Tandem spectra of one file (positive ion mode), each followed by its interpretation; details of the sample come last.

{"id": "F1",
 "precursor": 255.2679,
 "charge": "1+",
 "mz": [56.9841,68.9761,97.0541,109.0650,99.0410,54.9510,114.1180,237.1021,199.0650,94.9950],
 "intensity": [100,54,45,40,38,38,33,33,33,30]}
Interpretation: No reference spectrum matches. No confident formula. RT 247 s.

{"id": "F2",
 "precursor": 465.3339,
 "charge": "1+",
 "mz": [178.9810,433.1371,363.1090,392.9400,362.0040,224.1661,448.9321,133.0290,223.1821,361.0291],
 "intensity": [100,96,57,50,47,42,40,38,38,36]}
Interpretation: Ion formula probably C26H50KO4+. Another ion of the same compound would help confirm this. Some main peaks are unassigned, so the spectrum may be mixed. RT 243 s.

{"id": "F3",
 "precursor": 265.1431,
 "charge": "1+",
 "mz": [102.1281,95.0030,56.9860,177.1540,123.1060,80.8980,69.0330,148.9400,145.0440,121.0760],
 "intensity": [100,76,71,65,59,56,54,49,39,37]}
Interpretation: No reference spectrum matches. No confident formula. RT 248 s.

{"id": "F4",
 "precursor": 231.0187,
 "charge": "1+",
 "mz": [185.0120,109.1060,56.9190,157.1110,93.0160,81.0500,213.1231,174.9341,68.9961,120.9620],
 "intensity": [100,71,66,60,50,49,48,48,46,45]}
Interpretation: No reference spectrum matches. No confident formula. Losses from the precursor: CH2O2 to 185.0120. RT 244 s.

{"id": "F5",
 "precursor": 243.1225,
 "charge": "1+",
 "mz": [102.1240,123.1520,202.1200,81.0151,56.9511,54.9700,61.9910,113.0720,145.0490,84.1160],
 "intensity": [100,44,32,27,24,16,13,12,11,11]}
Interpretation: Ion formula probably C12H19O5+. Another ion of the same compound would help confirm this. Some main peaks are unassigned, so the spectrum may be mixed. RT 243 s.

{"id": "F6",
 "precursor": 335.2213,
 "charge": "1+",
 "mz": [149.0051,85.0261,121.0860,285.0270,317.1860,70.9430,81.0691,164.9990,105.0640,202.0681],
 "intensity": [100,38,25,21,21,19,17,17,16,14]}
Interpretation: Ion formula probably C20H31O4+. RT 247 s.

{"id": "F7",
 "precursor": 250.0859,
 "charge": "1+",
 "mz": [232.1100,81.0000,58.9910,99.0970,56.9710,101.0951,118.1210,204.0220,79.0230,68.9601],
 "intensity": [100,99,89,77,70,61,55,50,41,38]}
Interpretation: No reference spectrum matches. No confident formula. RT 248 s.

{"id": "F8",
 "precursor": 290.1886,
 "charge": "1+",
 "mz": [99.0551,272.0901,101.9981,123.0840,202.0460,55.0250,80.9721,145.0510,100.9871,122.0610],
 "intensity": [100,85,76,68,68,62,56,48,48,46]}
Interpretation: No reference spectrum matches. No confident formula. RT 245 s.

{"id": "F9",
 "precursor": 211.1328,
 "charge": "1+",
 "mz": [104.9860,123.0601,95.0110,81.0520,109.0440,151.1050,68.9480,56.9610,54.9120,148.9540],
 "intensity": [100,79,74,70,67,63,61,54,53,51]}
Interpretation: Ion formula probably C12H19O3+. Some main peaks are unassigned, so the spectrum may be mixed. RT 249 s.

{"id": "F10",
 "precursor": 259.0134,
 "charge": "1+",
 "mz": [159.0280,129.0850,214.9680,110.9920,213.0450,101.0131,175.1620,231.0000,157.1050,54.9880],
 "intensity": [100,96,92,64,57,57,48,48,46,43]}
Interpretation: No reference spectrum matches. No confident formula. RT 245 s.

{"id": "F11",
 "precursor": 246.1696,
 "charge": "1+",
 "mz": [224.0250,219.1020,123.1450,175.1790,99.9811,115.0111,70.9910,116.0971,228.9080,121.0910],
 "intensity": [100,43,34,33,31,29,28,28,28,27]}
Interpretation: Ion formula probably C12H24NO4+. This scan alone may not settle the call. Some main peaks are unassigned, so the spectrum may be mixed. RT 245 s.

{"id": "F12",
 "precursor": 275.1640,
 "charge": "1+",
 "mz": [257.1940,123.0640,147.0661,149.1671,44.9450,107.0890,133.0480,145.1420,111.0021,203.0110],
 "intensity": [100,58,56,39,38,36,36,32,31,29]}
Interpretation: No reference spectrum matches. No confident formula. RT 241 s.

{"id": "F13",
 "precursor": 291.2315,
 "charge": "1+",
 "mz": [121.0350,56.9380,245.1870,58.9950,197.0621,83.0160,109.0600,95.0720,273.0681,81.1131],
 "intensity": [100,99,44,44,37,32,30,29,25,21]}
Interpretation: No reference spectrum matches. No confident formula. RT 248 s.

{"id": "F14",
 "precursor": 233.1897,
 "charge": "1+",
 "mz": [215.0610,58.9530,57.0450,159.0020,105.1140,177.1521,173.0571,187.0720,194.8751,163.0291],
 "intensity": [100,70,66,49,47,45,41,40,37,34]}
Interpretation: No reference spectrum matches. No confident formula. RT 247 s.

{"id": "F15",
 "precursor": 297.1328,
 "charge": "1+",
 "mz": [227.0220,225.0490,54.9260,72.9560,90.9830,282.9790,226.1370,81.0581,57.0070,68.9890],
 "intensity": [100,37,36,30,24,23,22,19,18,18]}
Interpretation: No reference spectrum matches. No confident formula. RT 244 s.

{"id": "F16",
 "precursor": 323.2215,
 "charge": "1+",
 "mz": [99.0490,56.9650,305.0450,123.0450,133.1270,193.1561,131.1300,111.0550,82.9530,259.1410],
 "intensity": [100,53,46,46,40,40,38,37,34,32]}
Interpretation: Ion formula probably C19H31O4+. Some main peaks are unassigned, so the spectrum may be mixed. RT 236 s.

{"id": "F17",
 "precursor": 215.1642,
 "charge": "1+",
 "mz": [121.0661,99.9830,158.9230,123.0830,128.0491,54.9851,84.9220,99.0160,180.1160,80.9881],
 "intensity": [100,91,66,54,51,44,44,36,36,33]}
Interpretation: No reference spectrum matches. No confident formula. RT 251 s.

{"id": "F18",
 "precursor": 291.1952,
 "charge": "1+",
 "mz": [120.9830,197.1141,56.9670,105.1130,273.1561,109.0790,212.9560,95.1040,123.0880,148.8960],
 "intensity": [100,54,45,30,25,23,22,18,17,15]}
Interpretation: Ion formula probably C18H27O3+. This scan alone may not settle the call. Some main peaks are unassigned, so the spectrum may be mixed. RT 237 s.

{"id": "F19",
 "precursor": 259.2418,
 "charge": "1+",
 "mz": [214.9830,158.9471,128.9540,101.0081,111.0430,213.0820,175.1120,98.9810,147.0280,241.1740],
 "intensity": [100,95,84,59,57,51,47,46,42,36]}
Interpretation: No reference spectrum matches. No confident formula. RT 240 s.

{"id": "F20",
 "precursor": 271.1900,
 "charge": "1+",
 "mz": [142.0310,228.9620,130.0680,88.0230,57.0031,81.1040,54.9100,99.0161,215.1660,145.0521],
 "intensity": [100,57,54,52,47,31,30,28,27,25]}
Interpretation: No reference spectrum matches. No confident formula. RT 245 s.

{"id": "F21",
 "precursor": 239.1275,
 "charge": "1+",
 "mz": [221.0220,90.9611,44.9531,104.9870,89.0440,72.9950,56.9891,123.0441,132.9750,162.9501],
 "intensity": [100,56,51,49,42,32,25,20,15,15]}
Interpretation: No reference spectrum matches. No confident formula. RT 237 s.

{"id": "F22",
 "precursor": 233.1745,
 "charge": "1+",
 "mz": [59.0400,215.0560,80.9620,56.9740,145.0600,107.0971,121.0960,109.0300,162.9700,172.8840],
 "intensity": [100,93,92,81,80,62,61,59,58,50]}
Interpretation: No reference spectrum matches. No confident formula. RT 242 s.

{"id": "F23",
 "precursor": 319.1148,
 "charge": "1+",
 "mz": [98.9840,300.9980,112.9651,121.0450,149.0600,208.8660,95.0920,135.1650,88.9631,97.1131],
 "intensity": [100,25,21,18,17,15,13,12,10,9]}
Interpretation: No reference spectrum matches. No confident formula. RT 245 s.

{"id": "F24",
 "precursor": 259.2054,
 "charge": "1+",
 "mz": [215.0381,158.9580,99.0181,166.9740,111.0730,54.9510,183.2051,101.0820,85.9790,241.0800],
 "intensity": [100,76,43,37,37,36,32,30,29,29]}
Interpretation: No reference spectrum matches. No confident formula. RT 251 s.

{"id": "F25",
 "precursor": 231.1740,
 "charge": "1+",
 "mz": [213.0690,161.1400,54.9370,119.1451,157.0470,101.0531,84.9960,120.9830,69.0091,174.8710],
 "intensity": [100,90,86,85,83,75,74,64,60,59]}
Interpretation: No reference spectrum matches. No confident formula. RT 252 s.

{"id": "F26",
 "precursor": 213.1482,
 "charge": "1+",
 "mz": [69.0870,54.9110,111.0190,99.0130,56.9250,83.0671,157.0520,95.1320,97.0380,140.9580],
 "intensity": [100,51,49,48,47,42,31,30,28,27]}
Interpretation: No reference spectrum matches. No confident formula. RT 247 s.

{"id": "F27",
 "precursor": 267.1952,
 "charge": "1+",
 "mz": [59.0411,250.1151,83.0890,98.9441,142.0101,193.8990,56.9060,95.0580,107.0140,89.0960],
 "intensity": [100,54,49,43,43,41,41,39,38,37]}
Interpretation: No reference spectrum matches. No confident formula. RT 237 s.

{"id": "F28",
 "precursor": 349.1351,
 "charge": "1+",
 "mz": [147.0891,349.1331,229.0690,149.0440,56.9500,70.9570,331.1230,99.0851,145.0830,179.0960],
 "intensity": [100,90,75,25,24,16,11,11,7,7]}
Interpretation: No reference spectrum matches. No confident formula. Losses from the precursor: H2O to 331.1230. RT 250 s.

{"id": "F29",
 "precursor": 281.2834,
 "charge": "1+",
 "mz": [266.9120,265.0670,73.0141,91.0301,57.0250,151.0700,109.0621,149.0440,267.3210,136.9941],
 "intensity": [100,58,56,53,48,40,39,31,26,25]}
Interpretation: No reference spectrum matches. No confident formula. RT 248 s.

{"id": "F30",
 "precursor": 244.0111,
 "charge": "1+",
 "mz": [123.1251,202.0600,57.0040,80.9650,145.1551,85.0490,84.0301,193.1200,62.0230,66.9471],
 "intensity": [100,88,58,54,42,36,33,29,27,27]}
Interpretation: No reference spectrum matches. No confident formula. RT 245 s.

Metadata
Organism or sample type: Homo sapiens
Mass spectrometer: Orbitrap Eclipse
Method: MS/MS in quadrupole linear ion trap
Material: plasma (NIST SRM 1950 reference material)
Title: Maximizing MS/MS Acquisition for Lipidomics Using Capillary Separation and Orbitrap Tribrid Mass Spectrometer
